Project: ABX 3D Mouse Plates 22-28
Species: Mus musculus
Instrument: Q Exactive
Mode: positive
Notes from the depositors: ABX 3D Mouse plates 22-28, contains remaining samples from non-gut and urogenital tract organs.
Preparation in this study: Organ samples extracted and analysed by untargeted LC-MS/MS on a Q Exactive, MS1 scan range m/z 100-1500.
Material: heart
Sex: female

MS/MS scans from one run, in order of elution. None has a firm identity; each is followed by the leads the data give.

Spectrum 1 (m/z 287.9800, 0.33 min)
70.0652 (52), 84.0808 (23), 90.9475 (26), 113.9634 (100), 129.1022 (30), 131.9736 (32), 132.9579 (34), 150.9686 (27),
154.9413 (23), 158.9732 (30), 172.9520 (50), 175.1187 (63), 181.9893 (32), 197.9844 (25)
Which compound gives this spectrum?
Likely iron adduct ion: FeC8H10NO7+. Confidence 0.84.

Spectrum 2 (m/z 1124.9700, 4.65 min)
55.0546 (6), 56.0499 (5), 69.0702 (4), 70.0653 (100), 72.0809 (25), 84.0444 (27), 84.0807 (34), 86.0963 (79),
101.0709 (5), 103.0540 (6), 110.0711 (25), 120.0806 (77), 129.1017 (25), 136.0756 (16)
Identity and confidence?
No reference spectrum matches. No confident formula. Fragments with one fitting formula: 136.0756 C8H10NO+, 120.0806 C8H10N+, 110.0711 C5H8N3+, 103.0540 C8H7+, 101.0709 C4H9N2O+, 86.0963 C5H12N+, 84.0807 C5H10N+, 84.0444 C4H6NO+, 72.0809 C4H10N+, 70.0653 C4H8N+, 55.0546 C4H7+. Commonly read as 136.0756 (tyrosine immonium), 120.0806 (phenylalanine immonium), 110.0711 (histidine immonium), though other structures fit.

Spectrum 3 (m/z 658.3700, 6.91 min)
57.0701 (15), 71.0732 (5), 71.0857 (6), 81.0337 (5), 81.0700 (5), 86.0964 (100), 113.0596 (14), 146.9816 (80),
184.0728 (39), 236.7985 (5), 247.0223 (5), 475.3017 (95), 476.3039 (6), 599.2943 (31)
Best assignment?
Best ion formula, uncertain: C31H58NNaO10P+.
Peak formulas, by exact mass: 599.2943 C28H49NaO10P+ (loss of C3H9N); 247.0223 C12H7O6+; 146.9816 C2H5NaO4P+; 113.0596 C6H9O2+; 86.0964 C5H12N+; 81.0700 C6H9+; 81.0337 C5H5O+; 71.0857 C5H11+; 57.0701 C4H9+
